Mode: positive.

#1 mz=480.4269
83.086:4[C6H11+] 85.101:18[C6H13+] 89.060:100 97.101:5[C7H13+] 99.117:3 101.060:4[C5H9O2+] 107.071:3 111.117:4 133.086:58 151.097:5[C6H15O4+] 177.113:12 195.123:3 239.149:20[C10H23O6+] 313.310:3 447.348:4 463.400:26[C26H55O6+ (NH3 lost)]
Annotation: [M+NH4]+ of C26H54O6; a weak lead is 2-[2-[2-[2-(2-hexadecoxyethoxy)ethoxy]ethoxy]ethoxy]ethanol, CCCCCCCCCCCCCCCCOCCOCCOCCOCCOCCO or something close to it. Likely class: Organooxygen compounds. (p = 0.69). tR 11.9 min.
Possible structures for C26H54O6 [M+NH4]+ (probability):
  2-[2-[2-[2-(2-hexadecoxyethoxy)ethoxy]ethoxy]ethoxy]ethanol, CCCCCCCCCCCCCCCCOCCOCCOCCOCCOCCO: 0.69
  not listed: 0.31

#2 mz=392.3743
82.065:4 83.086:3 85.101:17[C6H13+] 89.060:100 97.102:3 105.070:2 107.070:6[C4H11O3+] 111.081:2 111.117:2 122.097:3 133.086:25 137.097:2 151.097:65[C6H15O4+] 374.287:2 375.348:13[C22H47O4+ (NH3 lost)]
Annotation: Likely 2-[2-(2-hexadecoxyethoxy)ethoxy]ethanol, CCCCCCCCCCCCCCCCOCCOCCOCCO or a close isomer (C22H46O4, [M+NH4]+). Likely class: Organooxygen compounds. (p = 0.71). tR 11.9 min.
Possible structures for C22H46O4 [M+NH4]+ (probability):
  2-[2-(2-hexadecoxyethoxy)ethoxy]ethanol, CCCCCCCCCCCCCCCCOCCOCCOCCO: 0.71
  not listed: 0.29

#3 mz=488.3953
81.070:56[C6H9+] 91.055:19[C7H7+] 93.070:22[C7H9+] 95.086:69[C7H11+] 97.102:21[C7H13+] 106.927:13 109.102:30[C8H13+] 119.086:56[C9H11+] 136.112:27[C9H14N+] 138.882:16 151.148:14[C11H19+] 207.212:20[C15H27+] 217.195:77[C16H25+] 235.207:100 242.988:14 253.217:24[C16H29O2+] 271.227:61[C16H31O3+]
Annotation: Best ion formula, uncertain: C27H54NO6+. (p = 0.65). tR 11.9 min.

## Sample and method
Species named by the depositors: Coral reef
Study design: Exudates released by coral reef primary producers (two corals and three algal types) from Mo'orea were profiled by untargeted LC-MS/MS in incubation experiments. The design compares producer incubations with control seawater aquaria, in day and night incubations.
Sample metadata: setting: coral reef, Mo'orea (mesocosm incubation); material: seawater exudate (dissolved organic matter)
Project: IIN - Coral Reef Metabolites Moorea
Keywords: GNPS, iin, coral reef, Moorea
Repository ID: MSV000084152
